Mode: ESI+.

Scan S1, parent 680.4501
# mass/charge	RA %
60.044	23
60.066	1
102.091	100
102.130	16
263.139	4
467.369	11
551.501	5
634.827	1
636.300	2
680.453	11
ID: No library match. Tentative formulas, best first: C34H67NO10P+ (score 0.33, explains 67%). By mass alone: 60.044 C2H6NO+. Eluted at 9.3 min.

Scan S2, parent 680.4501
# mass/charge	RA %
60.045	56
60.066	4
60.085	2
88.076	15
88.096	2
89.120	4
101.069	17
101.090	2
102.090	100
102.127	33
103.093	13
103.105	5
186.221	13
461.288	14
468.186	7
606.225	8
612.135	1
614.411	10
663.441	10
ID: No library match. Tentative formulas, best first: C34H67NO10P+ (score 0.22, explains 62%). By mass alone: 102.127 C6H16N+, 88.076 C4H10NO+, 60.045 C2H6NO+. Eluted at 9.3 min.

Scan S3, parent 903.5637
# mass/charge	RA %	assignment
43.016	45
402.067	18
492.255	22
493.255	23
494.266	26
503.248	14	C25H35N4O7+
520.238	32	C33H32N2O4+•
521.244	22	C33H33N2O4+
522.263	14	C34H36NO4+
537.260	37
538.258	66
538.313	20
538.821	22
547.232	39	C33H31N4O4+
548.273	56	C31H38N3O6+
565.247	100	C33H33N4O5+
566.239	40	C34H34N2O6+•
607.250	52	C35H35N4O6+
625.266	95	C35H37N4O7+
636.597	58
885.553	72	C55H73N4O6+ loss of H2O
887.795	17
ID: Best ion formula, uncertain: C55H75N4O7+. Likely class: Tetrapyrroles and derivatives. Eluted at 9.3 min.
Ranked candidates for C55H74N4O7 [M+H]+: C=Cc1c(C)c2cc3nc(c4c5nc(cc6[nH]c(cc1[nH]2)c(C)c6CC)C(C)=C5C(=O)OC4(O)C(=O)OC)C(CCC(=O)OCC=C(C)CCCC(C)CCCC(C)CCCC(C)C)C3C, p=0.14; none of these, p=0.86

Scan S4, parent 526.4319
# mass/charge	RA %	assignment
85.099	16
89.058	16
327.202	60	C14H31O8+
327.260	2
327.285	3
327.316	1
327.796	4
327.835	1
327.909	1
328.029	2
328.862	1
328.994	6
509.410	11
509.461	3
526.431	100	precursor
ID: C27H60NO8+; most likely C27H56O8 as [M+NH4]+. No structure assigned. Likely class: Organooxygen compounds. This scan alone may not settle the call. Eluted at 9.3 min.

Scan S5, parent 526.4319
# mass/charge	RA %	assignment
45.032	100	C2H5O+
45.069	2
89.059	62
89.091	5
112.050	4
133.085	38
423.368	4
ID: C27H60NO8+; most likely C27H56O8 as [M+NH4]+. No structure assigned. Likely class: Organooxygen compounds. Eluted at 9.3 min.
Ranked candidates for C27H56O8 [M+NH4]+: CCCCCCCCCCCCCOCCOCCOCCOCCOCCOCCOCCO, p=0.21; none of these, p=0.79

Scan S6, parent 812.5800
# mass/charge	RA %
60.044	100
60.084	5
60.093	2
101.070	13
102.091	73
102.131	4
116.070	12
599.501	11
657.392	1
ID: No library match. No formula scored well. By mass alone: 116.070 C5H10NO2+, 101.070 C4H9N2O+, 60.044 C2H6NO+. Eluted at 9.4 min.

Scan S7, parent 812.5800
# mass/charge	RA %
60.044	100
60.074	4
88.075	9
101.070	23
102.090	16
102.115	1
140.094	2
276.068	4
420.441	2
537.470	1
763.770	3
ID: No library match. No formula scored well. By mass alone: 101.070 C4H9N2O+, 88.075 C4H10NO+, 60.044 C2H6NO+. Eluted at 9.4 min.

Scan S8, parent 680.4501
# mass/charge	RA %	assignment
60.044	39	C2H6NO+
60.071	2
102.092	100	C5H12NO+
677.493	2
680.448	27	precursor
ID: A weak lead: PS 28:0, C34H66NO10P, [M+H]+. This scan alone may not settle the call. Eluted at 9.4 min.

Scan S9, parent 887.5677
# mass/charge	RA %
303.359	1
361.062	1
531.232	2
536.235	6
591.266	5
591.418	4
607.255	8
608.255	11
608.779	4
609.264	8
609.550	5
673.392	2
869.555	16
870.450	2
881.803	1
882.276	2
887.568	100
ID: Best ion formula, uncertain: C55H75N4O6+. This scan alone may not settle the call. Eluted at 9.4 min.

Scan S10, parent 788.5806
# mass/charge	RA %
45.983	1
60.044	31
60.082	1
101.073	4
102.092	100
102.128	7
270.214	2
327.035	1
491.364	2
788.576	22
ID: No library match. No formula scored well. By mass alone: 102.128 C6H16N+, 102.092 C5H12NO+, 60.044 C2H6NO+. Eluted at 9.4 min.

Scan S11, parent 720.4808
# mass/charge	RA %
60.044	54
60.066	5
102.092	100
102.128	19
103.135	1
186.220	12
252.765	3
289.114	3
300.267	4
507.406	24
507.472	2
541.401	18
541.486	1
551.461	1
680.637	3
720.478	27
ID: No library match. Tentative formulas, best first: C37H71NO10P+ (score 0.29, explains 87%). By mass alone: 102.128 C6H16N+, 102.092 C5H12NO+, 60.044 C2H6NO+. Eluted at 9.4 min.

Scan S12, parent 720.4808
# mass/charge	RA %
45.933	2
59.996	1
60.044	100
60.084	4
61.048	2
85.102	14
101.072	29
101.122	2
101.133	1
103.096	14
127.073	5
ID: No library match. No formula scored well. By mass alone: 101.072 C4H9N2O+, 85.102 C6H13+, 60.044 C2H6NO+. Eluted at 9.4 min.

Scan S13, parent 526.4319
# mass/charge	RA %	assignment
45.033	100	C2H5O+
45.066	4
60.043	28
60.079	1
73.027	24	C3H5O2+
73.044	4
73.064	1
87.043	21	C4H7O2+
87.071	1
89.060	50
89.111	2
96.079	4
133.085	38
360.763	13
494.791	4
ID: Best ion formula, uncertain: C27H60NO8+. Likely class: Organooxygen compounds. Eluted at 9.4 min.

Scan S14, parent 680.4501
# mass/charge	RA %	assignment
60.043	34
102.091	100	C5H12NO+
102.142	3
249.971	2
551.502	4
680.443	15	precursor
ID: A weak lead: PS 28:0, C34H66NO10P, [M+H]+. This scan alone may not settle the call. Eluted at 9.5 min.

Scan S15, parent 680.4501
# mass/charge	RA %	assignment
45.032	11	C2H5O+
60.044	100	C2H6NO+
61.046	5
69.069	13	C5H9+
69.099	1
103.081	5
239.238	2
467.373	4
467.398	1
490.439	2
ID: A weak lead: PS 28:0, C34H66NO10P, [M+H]+. This scan alone may not settle the call. Eluted at 9.5 min.

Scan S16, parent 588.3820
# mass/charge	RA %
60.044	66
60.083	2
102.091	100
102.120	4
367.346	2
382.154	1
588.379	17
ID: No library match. Tentative formulas, best first: C34H55NO5P+ (score 0.12, explains 81%). By mass alone: 60.044 C2H6NO+. Eluted at 9.5 min.

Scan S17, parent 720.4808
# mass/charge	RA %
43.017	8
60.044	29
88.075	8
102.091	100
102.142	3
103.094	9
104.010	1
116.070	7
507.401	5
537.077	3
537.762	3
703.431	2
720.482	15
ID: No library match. Tentative formulas, best first: C37H71NO10P+ (score 0.33, explains 74%). By mass alone: 116.070 C5H10NO2+, 88.075 C4H10NO+, 60.044 C2H6NO+, 43.017 C2H3O+. Eluted at 9.5 min.

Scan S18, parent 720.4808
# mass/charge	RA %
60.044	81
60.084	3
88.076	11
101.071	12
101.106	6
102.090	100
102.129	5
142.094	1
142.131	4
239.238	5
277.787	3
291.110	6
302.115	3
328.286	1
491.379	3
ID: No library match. No formula scored well. By mass alone: 101.106 C5H13N2+, 101.071 C4H9N2O+, 88.076 C4H10NO+, 60.044 C2H6NO+. Eluted at 9.5 min.

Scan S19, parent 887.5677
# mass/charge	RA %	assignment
60.045	21	C2H6NO+
102.091	18	C5H12NO+
181.120	8	C9H15N3O+•
187.220	7
213.159	11	C11H21N2O2+
323.370	3
424.274	20	C29H34N3+
503.248	3
529.981	3
559.228	3
591.255	33	C35H35N4O5+
591.317	3
592.275	3
607.256	32	C35H35N4O6+
608.257	5
609.273	26	C35H37N4O6+
609.334	3
869.555	31	C55H73N4O5+ loss of H2O
869.734	5
870.081	8
870.563	3
887.567	100	precursor
ID: Best ion formula, uncertain: C55H75N4O6+. Likely class: Tetrapyrroles and derivatives. Eluted at 9.5 min.
Ranked candidates for C55H74N4O6 [M+H]+: Bacteriochlorophyll B, CC=C1c2cc3[nH]c4c(c3C)C(=O)C(C(=O)OC)c4c3nc(cc4[nH]c(cc(n2)C1C)c(C(C)=O)c4C)C(C)C3CCC(=O)OCC=C(C)CCCC(C)CCCC(C)CCCC(C)C, p=0.14; C=Cc1c(C)c2cc3nc(c4c5[nH]c(cc6nc(cc1[nH]2)C(CO)=C6CC)c(C)c5C(O)=C4C(=O)OC)C(CCC(=O)OCC=C(C)CCCC(C)CCCC(C)CCCC(C)C)C3C, p=0.10; C=Cc1c(=CO)c2cc3nc(c4c5nc(cc6[nH]c(cc1[nH]2)c(C)c6CC)=C(C)C5=C(O)C4C(=O)OC)C(CCC(=O)OCC=C(C)CCCC(C)CCCC(C)CCCC(C)C)C3C, p=0.07; C=CC1=C(C)c2cc3[nH]c(c4c5[nH]c(cc6nc(cc1n2)C(CO)=C6CC)c(C)c5C(O)=C4C(=O)OC)C(CCC(=O)OCC=C(C)CCCC(C)CCCC(C)CCCC(C)C)C3C, p=0.06; CCC1=C(C)c2cc3[nH]c(cc4nc(c5c6[nH]c(cc1n2)c(C)c6C(=O)C5C(=O)OC)C(CCC(=O)OCC=C(C)CCCC(C)CCCC(C)CCCC(C)C)C4C)c(C)c3C(C)=O, p=0.04; none of these, p=0.59

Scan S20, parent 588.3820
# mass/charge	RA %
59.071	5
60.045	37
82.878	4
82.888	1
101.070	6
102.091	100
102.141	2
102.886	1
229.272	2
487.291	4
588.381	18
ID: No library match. No formula scored well. By mass alone: 101.070 C4H9N2O+, 60.045 C2H6NO+. Eluted at 9.5 min.

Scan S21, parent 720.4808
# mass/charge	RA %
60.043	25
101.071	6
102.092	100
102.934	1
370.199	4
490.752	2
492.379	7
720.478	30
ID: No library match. No formula scored well. By mass alone: 101.071 C4H9N2O+, 60.043 C2H6NO+. Eluted at 9.5 min.

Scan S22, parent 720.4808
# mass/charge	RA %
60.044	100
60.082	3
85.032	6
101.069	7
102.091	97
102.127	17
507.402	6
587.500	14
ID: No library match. No formula scored well. By mass alone: 102.127 C6H16N+, 60.044 C2H6NO+. Eluted at 9.5 min.

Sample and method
Source: Thapsia garganica
Preparation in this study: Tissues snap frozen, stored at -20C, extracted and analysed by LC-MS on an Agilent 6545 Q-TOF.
Project: Thapsia Chemical Defense
